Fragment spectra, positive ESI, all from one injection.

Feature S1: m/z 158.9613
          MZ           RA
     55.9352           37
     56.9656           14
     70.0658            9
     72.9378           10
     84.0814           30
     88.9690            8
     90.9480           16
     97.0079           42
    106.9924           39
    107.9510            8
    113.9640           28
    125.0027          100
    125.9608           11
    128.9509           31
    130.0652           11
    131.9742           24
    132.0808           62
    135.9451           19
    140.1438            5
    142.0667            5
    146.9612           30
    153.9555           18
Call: Probably not a sample metabolite as such: iron adduct ion, FeC3H5NO3+. This scan alone may not settle the call. tR 61 s.

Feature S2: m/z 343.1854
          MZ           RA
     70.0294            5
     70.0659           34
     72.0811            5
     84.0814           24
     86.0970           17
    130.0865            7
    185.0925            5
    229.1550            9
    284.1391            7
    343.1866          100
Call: Formula candidates: C16H27N2O6+ (91% of fragment height). Top candidate: [M+H]+ of C16H26N2O6. If C16H27N2O6+: assigned ions: 229.1550 C11H21N2O3+, 185.0925 C8H13N2O3+, 130.0865 C6H12NO2+, 86.0970 C5H12N+, 84.0814 C5H10N+, 72.0811 C4H10N+, 70.0659 C4H8N+, 70.0294 C3H4NO+. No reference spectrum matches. tR 54 s.

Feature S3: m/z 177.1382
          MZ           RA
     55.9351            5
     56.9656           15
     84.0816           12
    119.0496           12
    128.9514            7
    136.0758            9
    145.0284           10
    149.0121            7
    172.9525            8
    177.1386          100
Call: Tentative composition C11H17N2+. Another ion of the same compound would help confirm this. tR 60 s.

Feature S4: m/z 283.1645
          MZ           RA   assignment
     54.9592            5
     55.0550           10      C4H7+
     59.0610            4    C2H7N2+
     70.0660           13     C4H8N+
     83.0494            5     C5H7O+
     83.0609           15    C4H7N2+
     84.0813           30    C5H10N+
    101.0602            8    C5H9O2+
    136.0761           15   C8H10NO+
    183.1127           18 C9H15N2O2+
    184.0780            8
    225.0741           12
    283.1654          100  precursor
Call: Tentative composition C14H23N2O4+. Another ion of the same compound would help confirm this. tR 63 s.

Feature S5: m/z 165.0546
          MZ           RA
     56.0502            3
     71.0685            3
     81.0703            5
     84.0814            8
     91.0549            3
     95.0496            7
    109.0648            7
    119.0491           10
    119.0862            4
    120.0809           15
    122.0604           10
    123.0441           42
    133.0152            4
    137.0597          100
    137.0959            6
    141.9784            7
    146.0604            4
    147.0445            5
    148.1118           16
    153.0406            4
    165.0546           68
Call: Mass differences fit CO to 137.0597, C2H2O to 123.0441. Formula candidates: C9H9O3+ (51% of fragment height). If C9H9O3+: fragments: 147.0445 C9H7O2+, 137.0597 C8H9O2+, 123.0441 C7H7O2+, 119.0491 C8H7O+, 109.0648 C7H9O+, 95.0496 C6H7O+, 81.0703 C6H9+. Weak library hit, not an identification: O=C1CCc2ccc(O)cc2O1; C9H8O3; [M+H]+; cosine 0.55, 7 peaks. tR 63 s.

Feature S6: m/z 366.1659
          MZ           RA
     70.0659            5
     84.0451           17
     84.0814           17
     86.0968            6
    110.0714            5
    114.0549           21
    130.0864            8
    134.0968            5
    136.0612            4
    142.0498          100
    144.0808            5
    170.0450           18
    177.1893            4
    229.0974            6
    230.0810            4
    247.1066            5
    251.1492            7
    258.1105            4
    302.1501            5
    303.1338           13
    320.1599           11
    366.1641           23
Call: Formula candidates: C17H24N3O6+ (97% of fragment height). Top candidate: [M+H]+ of C17H23N3O6. If C17H24N3O6+: main product ions: 320.1599 C16H22N3O4+, 303.1338 C16H19N2O4+, 302.1501 C16H20N3O3+, 230.0810 C13H12NO3+, 229.0974 C13H13N2O2+, 170.0450 C7H8NO4+, 144.0808 C10H10N+, 142.0498 C6H8NO3+, 136.0612 C4H10NO4+, 134.0968 C9H12N+, 130.0864 C6H12NO2+, 114.0549 C5H8NO2+, 110.0714 C5H8N3+, 86.0968 C5H12N+, 84.0814 C5H10N+, 84.0451 C4H6NO+, 70.0659 C4H8N+. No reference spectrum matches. tR 60 s.

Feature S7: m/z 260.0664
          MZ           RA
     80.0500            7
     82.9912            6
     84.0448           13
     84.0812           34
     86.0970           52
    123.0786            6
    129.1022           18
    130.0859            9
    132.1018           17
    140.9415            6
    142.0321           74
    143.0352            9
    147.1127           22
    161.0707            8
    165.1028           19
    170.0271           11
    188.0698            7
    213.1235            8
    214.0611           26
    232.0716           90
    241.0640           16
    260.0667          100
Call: Mass differences fit CO to 232.0716, CH2O2 to 214.0611. Low-mass fragments fit 84.0448 C4H6NO+, 80.0500 C5H6N+. No formula scored well. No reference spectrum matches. tR 68 s.

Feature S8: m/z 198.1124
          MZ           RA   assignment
     70.0659           10     C4H8N+
     82.0658            7     C5H8N+
     84.0814           43    C5H10N+
     86.0968            7    C5H12N+
     89.0425           41
     98.0605           19    C5H8NO+
    124.1123            7    C8H14N+
    125.0708           13
    130.0863           15  C6H12NO2+
    134.0966           75    C9H12N+
    135.0998            9
    136.0755            9   C8H10NO+
    137.0710           17
    138.0910           12   C8H12NO+
    151.0866            7
    152.0708            7  C8H10NO2+
    152.1072           19   C9H14NO+
    174.9847           26
    179.0815            7
    180.0999           11
    180.1140           64
    198.1122          100  precursor
Call: Tentative composition C10H16NO3+. tR 58 s.

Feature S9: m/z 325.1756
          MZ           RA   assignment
     50.0139            3
     55.0551            6      C4H7+
     55.9429            3
     70.0658           10     C4H8N+
     72.0816            3    C4H10N+
     83.0494            5     C5H7O+
     84.0814           28    C5H10N+
     86.0972            6    C5H12N+
    101.0601           16    C5H9O2+
    116.0701            4  C5H10NO2+
    125.0709           37   C6H9N2O+
    129.1020            4  C6H13N2O+
    130.0860            9  C6H12NO2+
    166.0610            7
    213.1236            4 C10H17N2O3+
    223.1210            5
    225.1234           61 C11H17N2O3+
    325.1758          100  precursor
Call: Tentative composition C16H25N2O5+. The call may need more than this one scan. tR 59 s.

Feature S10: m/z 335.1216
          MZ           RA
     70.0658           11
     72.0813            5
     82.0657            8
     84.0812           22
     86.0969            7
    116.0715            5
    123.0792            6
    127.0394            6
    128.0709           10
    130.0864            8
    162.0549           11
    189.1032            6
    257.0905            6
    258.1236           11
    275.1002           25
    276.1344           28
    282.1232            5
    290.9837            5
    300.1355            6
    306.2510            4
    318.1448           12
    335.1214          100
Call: Mass differences fit C2H4O2 to 275.1002. Low-mass fragments fit 130.0864 C6H12NO2+, 128.0709 C6H10NO2+, 127.0394 C6H7O3+, 116.0715 C5H10NO2+, 86.0969 C5H12N+, 84.0812 C5H10N+, 82.0657 C5H8N+, 72.0813 C4H10N+, 70.0658 C4H8N+. Commonly read as 86.0969 (leucine or isoleucine immonium), 84.0812 (lysine or pipecolate immonium), 70.0658 (proline immonium), though other structures fit. No formula scored well. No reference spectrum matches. tR 66 s.

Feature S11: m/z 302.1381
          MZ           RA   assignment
     55.0550           10      C4H7+
     59.0500            3     C3H7O+
     70.0659            9     C4H8N+
     72.0814            6    C4H10N+
     83.0495            9     C5H7O+
     84.0813           16    C5H10N+
     86.0970           28    C5H12N+
    101.0601           18    C5H9O2+
    105.0701            7      C8H9+
    116.0708            5  C5H10NO2+
    126.0546            4   C6H8NO2+
    128.0705            4  C6H10NO2+
    142.0862            8  C7H12NO2+
    147.1124            4
    184.0426           14
    185.1644            4
    189.0316            4
    202.0862           44 C12H12NO2+
    203.0894            5
    283.0750            5
    285.1233           11
    302.1380          100  precursor
Call: Tentative composition C17H20NO4+. The call may need more than this one scan. tR 56 s.
Ranked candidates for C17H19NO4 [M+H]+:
  CC(=O)C(=Cc1ccc2c(c1)OCO2)C(=O)N1CCCCC1 (in silico), p=0.11
  other, p=0.89

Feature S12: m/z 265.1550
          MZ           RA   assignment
     64.0033            4
     70.0657           12     C4H8N+
     84.0813           21    C5H10N+
    108.9382            5
    130.0862            7  C6H12NO2+
    217.2208            5
    247.1427            8
    265.1546          100  precursor
Call: Tentative composition C14H21N2O3+. This scan alone may not settle the call. tR 66 s.

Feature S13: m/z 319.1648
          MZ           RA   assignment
     55.0550           23      C4H7+
     70.0658           20     C4H8N+
     72.0815            7    C4H10N+
     83.0497            9     C5H7O+
     84.0812           27    C5H10N+
     86.0970           11    C5H12N+
     98.0034            6
    101.0603           25    C5H9O2+
    120.0807            9    C8H10N+
    124.1556            5
    130.0865           12  C6H12NO2+
    143.1446            6
    176.0691            7
    176.8285            6
    201.1021           46 C12H13N2O+
    204.0973            6
    211.0865           19
    219.1132           15 C12H15N2O2+
    273.0539            8
    292.2765            6
    301.1175           35
    319.1652          100  precursor
Call: Tentative composition C17H23N2O4+. The call may need more than this one scan. tR 56 s.

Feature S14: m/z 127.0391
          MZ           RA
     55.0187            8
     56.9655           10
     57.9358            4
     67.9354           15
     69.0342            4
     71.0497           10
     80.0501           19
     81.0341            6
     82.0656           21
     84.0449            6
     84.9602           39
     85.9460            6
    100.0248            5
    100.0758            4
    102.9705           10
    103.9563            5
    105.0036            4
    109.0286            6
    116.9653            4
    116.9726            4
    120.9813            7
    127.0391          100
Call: Composition C6H7O3+; not identified further. This scan alone may not settle the call. tR 60 s.

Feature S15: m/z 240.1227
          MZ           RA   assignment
     55.0551           18      C4H7+
     70.0659            7     C4H8N+
     82.0655            6     C5H8N+
     84.0813           37    C5H10N+
    101.0600           17    C5H9O2+
    120.0817            5    C8H10N+
    134.0967           10    C9H12N+
    140.0703           51  C7H10NO2+
    144.0806           13   C10H10N+
    148.1117            7   C10H14N+
    175.1236            7
    176.1074           20  C11H14NO+
    178.1405            6
    180.1019           13 C10H14NO2+
    194.0803            7
    195.1521            6
    221.1287           14
    222.0758           23
    222.1317            9
    240.1221          100  precursor
Call: Likely formula C12H17NO4 ([M+H]+, ion C12H18NO4+). tR 57 s.

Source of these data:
Species: Rattus norvegicus
MS platform: Q Exactive
Sample: time: time point 1; method: C18 reverse phase, positive mode, Q Exactive; strain: Sprague Dawley; extract: methanol-water methanol-water (1:1); treatment: prebiotic diet (GOS and polydextrose); latitude and longitude as deposited: 42.06 N, 87.67 W; material: feces
Dataset: ONR Primary - Stool and Plasma
Repository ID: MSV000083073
